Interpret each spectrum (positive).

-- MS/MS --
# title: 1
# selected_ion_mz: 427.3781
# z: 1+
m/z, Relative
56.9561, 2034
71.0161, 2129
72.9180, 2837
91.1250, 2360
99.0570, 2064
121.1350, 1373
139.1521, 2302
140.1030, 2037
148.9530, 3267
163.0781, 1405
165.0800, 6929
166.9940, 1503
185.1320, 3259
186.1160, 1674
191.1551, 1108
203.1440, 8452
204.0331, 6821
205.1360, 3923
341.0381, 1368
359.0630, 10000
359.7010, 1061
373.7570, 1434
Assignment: Composition C26H51O4+; not identified further. A better scan would help confirm this. Much of the strong signal is not assigned to this ion. Retention 47.3 min.

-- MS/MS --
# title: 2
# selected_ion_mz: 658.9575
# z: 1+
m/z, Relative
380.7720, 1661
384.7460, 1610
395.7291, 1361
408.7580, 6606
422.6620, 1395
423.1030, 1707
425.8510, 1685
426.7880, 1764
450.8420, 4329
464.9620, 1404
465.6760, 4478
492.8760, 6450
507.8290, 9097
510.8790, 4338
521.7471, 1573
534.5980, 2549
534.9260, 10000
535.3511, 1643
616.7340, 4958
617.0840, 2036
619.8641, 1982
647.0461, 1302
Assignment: Reads as inorganic or metal-containing ion. Retention 47.3 min.

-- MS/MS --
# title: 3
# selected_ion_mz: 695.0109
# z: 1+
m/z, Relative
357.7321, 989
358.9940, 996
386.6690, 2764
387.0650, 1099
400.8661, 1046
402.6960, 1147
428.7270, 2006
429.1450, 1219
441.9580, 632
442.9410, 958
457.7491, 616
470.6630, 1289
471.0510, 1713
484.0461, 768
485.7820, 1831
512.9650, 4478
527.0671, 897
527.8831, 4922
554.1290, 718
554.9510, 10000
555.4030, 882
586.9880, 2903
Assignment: Reads as inorganic or metal-containing ion. Retention 47.3 min.

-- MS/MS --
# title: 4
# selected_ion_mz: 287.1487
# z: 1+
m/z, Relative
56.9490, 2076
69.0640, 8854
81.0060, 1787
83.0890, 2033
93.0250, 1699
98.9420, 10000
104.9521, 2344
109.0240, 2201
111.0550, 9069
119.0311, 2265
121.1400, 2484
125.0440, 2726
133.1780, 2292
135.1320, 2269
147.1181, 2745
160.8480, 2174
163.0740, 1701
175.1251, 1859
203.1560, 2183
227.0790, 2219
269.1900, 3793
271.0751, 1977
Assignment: Formula: undetermined. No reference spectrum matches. Retention 47.3 min.

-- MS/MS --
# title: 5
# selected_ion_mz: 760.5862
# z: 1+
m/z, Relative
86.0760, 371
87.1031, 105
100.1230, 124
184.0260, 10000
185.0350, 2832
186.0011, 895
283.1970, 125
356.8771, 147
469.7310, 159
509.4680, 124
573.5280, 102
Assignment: Best ion formula, uncertain: C42H83NO8P+. A better scan would help confirm this. Much of the strong signal is not assigned to this ion. Retention 47.3 min.

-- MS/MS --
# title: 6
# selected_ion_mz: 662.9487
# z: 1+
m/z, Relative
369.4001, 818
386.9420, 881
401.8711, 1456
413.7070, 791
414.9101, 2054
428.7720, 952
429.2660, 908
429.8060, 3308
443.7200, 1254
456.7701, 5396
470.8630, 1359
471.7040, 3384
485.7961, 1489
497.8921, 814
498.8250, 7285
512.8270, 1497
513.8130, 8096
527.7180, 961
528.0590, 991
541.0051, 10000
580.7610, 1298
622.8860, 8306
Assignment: Reads as inorganic or metal-containing ion. Retention 47.3 min.

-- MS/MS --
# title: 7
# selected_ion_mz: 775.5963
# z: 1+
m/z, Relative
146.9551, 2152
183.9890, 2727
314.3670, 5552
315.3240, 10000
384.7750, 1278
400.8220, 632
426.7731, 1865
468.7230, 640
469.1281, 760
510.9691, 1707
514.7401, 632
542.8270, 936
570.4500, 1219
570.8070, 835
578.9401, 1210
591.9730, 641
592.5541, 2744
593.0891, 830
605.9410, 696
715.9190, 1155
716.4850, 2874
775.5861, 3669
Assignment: Probably PC 34:2, C42H80NO8P, as [M+NH4]+. Retention 47.3 min.

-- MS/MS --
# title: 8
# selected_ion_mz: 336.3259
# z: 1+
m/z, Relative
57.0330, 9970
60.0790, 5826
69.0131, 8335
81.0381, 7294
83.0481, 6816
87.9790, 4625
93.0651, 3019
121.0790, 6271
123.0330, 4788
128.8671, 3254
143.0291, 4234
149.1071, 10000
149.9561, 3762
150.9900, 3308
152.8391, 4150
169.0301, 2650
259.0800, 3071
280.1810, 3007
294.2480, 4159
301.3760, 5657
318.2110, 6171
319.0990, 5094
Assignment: Formula: undetermined. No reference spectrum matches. Retention 47.3 min.

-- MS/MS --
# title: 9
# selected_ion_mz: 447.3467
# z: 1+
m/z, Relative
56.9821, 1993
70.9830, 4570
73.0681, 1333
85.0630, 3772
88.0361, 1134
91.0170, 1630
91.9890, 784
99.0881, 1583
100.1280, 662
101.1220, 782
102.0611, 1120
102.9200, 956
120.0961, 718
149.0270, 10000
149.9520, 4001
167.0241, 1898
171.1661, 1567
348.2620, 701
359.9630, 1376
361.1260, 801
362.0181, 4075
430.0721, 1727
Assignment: Best ion formula, uncertain: C28H47O4+. Much of the strong signal is not assigned to this ion. Retention 47.3 min.

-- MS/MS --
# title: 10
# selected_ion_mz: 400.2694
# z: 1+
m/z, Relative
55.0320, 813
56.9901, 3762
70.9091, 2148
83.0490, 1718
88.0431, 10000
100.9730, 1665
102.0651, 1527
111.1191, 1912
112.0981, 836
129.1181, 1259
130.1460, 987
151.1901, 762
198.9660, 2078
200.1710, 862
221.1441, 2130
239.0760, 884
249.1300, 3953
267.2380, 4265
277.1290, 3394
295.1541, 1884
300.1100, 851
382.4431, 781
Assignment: Best ion formula, uncertain: C21H38NO6+. Much of the strong signal is not assigned to this ion. Retention 47.3 min.

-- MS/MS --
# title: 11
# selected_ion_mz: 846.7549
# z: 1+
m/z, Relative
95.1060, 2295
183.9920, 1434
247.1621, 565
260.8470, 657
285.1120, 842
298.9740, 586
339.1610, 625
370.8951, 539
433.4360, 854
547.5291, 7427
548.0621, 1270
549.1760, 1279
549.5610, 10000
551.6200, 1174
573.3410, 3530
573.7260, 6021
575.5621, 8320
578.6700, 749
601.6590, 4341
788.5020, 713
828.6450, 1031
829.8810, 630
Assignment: Best ion formula, uncertain: C53H100NO6+. Retention 47.3 min.
Peaks:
- 549.5610 C37H73O2+

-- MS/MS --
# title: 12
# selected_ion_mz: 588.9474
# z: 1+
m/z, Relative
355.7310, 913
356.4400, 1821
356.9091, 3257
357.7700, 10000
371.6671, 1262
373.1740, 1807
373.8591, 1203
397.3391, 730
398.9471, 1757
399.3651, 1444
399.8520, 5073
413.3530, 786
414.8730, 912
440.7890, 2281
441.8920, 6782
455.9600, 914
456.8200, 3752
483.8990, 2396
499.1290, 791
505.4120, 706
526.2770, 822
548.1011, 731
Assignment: Reads as inorganic or metal-containing ion. Retention 47.3 min.

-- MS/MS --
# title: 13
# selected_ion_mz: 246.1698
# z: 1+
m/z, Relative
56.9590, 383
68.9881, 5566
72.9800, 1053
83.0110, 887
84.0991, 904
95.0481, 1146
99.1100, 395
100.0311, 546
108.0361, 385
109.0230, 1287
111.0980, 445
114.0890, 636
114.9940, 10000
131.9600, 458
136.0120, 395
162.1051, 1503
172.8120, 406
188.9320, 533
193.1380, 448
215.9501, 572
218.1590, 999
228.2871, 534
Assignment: Best ion formula, uncertain: C12H24NO4+. Much of the strong signal is not assigned to this ion. Retention 47.3 min.

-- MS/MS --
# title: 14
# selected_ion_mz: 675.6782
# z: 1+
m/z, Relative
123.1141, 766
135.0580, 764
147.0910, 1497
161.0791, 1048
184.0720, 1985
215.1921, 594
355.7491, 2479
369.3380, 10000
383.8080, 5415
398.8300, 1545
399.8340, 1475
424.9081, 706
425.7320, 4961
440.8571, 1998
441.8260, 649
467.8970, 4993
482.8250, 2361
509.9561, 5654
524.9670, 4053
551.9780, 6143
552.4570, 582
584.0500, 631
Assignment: Reads as inorganic or metal-containing ion. Retention 47.3 min.

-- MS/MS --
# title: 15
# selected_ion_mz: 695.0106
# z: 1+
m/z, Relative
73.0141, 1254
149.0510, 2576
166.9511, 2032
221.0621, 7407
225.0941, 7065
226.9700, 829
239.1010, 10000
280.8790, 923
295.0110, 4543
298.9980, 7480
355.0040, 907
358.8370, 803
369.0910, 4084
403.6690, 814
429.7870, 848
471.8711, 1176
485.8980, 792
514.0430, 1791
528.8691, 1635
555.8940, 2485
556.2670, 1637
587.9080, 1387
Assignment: Reads as inorganic or metal-containing ion. A better scan would help confirm this. Retention 47.3 min.

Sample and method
Source: Homo sapiens
Mass spectrometer: Orbitrap Eclipse
Preparation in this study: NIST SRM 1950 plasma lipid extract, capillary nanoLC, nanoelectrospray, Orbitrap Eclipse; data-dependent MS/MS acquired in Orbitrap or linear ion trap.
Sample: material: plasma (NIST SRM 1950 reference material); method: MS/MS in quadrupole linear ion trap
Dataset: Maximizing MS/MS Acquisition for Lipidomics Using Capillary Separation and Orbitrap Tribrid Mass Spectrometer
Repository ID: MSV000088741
